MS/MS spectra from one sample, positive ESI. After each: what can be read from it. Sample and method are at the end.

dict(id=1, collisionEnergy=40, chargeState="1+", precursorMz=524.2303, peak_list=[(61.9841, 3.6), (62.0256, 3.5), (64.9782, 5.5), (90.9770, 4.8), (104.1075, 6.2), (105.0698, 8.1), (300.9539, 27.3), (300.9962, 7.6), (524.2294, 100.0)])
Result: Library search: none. No confident formula. Small ions: 105.0698 C8H9+, 104.1075 C5H14NO+. Commonly read as 104.1075 (choline), though other structures fit. Observed at 487 s.

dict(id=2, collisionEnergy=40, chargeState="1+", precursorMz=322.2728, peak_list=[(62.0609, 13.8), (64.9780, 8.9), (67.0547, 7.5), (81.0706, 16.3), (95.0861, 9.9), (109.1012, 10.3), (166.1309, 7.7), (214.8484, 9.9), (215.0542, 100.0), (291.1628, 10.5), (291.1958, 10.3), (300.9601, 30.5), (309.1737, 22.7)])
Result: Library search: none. No confident formula. Small ions: 109.1012 C8H13+, 81.0706 C6H9+, 62.0609 C2H8NO+. Observed at 486 s.

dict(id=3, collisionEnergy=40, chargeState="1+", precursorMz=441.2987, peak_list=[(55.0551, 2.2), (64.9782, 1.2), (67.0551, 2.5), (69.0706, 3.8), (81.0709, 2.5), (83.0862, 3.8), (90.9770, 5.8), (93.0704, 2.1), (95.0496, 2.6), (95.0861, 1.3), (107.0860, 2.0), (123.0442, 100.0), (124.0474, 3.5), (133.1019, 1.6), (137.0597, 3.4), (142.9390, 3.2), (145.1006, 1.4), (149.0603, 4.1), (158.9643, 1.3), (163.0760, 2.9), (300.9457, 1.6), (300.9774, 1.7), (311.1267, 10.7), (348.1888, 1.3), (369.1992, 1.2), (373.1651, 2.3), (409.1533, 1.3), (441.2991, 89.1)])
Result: Tentative composition C28H41O4+. The call may need more than this one scan. Observed at 486 s.

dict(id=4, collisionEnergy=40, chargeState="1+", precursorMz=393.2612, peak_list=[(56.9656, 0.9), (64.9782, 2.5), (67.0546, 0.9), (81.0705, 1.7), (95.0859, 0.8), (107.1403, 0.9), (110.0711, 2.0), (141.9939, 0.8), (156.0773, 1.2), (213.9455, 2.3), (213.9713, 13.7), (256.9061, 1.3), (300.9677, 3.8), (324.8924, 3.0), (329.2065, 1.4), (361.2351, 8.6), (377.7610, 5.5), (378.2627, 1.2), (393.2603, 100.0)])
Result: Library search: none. No confident formula. Precursor loses CH4O to 361.2351. Small ions: 156.0773 C6H10N3O2+, 110.0711 C5H8N3+, 81.0705 C6H9+. Observed at 485 s.

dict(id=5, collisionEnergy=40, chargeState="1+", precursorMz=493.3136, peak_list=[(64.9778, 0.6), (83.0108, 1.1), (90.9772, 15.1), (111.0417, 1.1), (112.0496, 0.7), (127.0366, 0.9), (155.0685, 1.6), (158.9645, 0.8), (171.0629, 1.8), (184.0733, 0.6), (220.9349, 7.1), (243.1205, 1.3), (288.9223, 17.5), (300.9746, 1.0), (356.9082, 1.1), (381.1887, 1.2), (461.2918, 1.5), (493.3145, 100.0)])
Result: Tentative composition C26H46NaO7+. Observed at 486 s.

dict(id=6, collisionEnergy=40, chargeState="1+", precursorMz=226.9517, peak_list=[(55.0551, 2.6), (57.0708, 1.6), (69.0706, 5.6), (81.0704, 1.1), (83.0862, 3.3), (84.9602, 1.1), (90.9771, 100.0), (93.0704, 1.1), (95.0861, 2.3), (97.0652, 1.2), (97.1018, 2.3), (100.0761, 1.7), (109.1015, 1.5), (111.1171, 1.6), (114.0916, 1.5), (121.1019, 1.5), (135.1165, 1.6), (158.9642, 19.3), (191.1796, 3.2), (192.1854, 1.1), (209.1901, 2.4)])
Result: Reads as salt cluster ion (C3H3O6Na4+). The spectrum may be mixed. Observed at 484 s.

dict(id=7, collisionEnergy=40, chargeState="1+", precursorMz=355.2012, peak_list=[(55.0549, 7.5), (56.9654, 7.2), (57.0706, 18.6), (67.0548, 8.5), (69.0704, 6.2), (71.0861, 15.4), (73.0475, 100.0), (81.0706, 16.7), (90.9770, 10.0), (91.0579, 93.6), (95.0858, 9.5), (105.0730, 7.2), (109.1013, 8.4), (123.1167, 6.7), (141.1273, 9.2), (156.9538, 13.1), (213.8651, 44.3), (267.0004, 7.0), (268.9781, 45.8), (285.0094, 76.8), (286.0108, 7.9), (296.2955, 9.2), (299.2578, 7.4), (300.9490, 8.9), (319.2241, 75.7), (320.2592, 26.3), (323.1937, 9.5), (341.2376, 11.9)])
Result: Tentative composition C21H27N2O3+. The call may need more than this one scan. Much of the strong signal is not assigned to this ion. The spectrum may be mixed. Observed at 486 s.

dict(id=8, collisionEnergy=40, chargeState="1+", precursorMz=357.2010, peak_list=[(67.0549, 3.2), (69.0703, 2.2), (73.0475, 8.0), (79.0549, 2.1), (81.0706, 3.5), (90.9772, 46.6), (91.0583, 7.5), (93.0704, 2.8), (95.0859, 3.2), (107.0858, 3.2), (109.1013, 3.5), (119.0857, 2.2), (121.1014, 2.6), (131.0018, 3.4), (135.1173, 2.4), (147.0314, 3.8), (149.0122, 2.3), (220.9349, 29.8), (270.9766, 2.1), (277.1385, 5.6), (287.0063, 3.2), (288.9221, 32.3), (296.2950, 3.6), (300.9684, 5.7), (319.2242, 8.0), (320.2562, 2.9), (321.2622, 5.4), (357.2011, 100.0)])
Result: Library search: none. No confident formula. Small ions: 109.1013 C8H13+, 95.0859 C7H11+, 81.0706 C6H9+. The spectrum may be mixed. Observed at 485 s.

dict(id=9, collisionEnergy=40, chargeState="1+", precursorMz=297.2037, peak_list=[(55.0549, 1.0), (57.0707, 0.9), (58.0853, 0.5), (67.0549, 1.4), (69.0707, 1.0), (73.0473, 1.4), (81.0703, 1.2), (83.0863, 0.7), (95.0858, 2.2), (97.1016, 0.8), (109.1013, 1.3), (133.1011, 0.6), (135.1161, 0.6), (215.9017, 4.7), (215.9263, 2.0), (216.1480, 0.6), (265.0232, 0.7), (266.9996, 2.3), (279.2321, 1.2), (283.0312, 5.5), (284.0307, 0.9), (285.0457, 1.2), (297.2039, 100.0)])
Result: Likely formula C15H30O4 ([M+Na]+, ion C15H30NaO4+). Observed at 483 s.

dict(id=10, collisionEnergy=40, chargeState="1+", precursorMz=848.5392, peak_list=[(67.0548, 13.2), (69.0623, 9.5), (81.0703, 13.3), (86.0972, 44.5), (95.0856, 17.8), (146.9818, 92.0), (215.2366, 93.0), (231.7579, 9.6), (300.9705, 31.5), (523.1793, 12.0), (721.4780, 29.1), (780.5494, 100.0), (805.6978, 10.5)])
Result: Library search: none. No confident formula. Small ions: 95.0856 C7H11+, 86.0972 C5H12N+, 81.0703 C6H9+. Commonly read as 86.0972 (leucine or isoleucine immonium), though other structures fit. Observed at 484 s.

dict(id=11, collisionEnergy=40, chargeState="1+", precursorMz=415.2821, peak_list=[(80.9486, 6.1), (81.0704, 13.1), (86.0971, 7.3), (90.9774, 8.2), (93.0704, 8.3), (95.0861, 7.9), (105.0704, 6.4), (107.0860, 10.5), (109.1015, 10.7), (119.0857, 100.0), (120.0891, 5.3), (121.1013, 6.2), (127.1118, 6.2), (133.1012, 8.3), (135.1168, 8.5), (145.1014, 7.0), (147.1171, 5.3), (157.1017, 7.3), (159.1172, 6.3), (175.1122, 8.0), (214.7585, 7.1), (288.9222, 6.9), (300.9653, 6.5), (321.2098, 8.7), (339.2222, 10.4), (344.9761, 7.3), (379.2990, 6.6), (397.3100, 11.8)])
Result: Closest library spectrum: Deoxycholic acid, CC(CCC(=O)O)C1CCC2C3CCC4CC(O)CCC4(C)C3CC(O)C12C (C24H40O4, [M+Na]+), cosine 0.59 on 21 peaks; too weak to name it. No confident formula. Small ions: 119.0857 C9H11+, 109.1015 C8H13+, 81.0704 C6H9+. Observed at 485 s.

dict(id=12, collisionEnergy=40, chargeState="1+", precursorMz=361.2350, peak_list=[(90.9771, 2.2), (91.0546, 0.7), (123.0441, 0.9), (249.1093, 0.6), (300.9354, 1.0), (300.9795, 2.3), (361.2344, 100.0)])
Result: Tentative composition C20H34NaO4+. A better scan would help confirm this. Observed at 485 s.

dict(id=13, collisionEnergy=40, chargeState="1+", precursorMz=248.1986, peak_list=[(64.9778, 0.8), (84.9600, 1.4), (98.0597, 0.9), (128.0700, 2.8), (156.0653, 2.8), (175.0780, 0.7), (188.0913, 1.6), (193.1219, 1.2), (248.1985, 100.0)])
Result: Ion formula C14H27NNaO+; adduct and structure open. Another ion of the same compound would help confirm this. Observed at 483 s.

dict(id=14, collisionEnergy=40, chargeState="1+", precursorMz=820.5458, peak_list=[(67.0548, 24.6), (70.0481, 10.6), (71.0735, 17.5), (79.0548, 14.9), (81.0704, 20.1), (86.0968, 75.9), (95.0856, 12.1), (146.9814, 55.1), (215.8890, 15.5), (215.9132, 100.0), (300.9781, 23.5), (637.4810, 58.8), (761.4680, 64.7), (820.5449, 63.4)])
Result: Tentative composition C44H80NNaO9P+. Observed at 482 s.

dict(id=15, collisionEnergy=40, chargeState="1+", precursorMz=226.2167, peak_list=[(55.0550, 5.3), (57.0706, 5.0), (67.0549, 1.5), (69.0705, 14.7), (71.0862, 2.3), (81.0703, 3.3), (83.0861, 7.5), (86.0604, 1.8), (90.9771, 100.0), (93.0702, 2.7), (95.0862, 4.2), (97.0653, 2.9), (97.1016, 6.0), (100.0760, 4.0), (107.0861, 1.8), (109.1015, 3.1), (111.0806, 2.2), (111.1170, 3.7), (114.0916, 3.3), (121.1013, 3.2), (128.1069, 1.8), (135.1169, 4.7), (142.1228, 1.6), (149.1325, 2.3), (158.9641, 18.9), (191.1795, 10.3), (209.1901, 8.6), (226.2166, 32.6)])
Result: Ion formula C14H28NO+; adduct and structure open. Much of the strong signal is not assigned to this ion. The spectrum may be mixed. Observed at 483 s.

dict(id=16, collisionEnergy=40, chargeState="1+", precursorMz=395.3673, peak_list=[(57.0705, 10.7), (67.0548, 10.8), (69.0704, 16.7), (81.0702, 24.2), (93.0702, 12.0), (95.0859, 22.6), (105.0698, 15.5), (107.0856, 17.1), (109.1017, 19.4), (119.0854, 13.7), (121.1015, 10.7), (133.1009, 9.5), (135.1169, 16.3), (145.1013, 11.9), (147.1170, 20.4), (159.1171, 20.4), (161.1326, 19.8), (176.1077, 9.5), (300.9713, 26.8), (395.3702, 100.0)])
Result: Likely formula C29H50O2 ([M+H-2H2O]+, ion C29H47+). The spectrum may be mixed. Observed at 484 s.

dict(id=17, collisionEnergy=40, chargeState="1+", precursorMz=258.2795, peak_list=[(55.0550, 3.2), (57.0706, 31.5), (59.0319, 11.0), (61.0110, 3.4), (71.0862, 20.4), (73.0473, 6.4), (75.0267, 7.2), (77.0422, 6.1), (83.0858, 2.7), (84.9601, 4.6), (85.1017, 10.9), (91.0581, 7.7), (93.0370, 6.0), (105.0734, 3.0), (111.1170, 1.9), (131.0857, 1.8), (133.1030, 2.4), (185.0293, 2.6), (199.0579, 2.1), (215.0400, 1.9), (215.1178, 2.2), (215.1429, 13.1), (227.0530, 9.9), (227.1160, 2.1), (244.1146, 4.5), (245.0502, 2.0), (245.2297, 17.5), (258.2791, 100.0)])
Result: Ion formula C16H36NO+; adduct and structure open. Observed at 485 s.

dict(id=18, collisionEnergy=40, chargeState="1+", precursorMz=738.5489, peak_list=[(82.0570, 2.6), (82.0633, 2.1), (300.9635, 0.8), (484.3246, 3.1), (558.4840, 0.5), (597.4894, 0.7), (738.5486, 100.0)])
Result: Tentative composition C40H77NNaO9+. Another ion of the same compound would help confirm this. Observed at 483 s.

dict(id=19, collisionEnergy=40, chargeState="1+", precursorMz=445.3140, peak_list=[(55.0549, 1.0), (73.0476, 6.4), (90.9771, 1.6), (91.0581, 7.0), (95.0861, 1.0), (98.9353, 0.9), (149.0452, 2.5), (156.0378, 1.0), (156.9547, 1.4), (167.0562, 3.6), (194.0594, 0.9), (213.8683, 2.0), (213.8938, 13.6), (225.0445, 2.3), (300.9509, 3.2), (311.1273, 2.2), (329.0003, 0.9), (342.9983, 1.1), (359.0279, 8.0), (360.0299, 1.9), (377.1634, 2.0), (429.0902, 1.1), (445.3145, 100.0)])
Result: Reads as siloxane background ion. A better scan would help confirm this. Observed at 482 s.

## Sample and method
Sample origin: Triticum aestivum
Mass spectrometer: Thermo Q Exactive HF-X Orbitrap
Extract: 80% methanol
Method: positive polarity, C18
Material: grain
Strain: Zhoumai 22
This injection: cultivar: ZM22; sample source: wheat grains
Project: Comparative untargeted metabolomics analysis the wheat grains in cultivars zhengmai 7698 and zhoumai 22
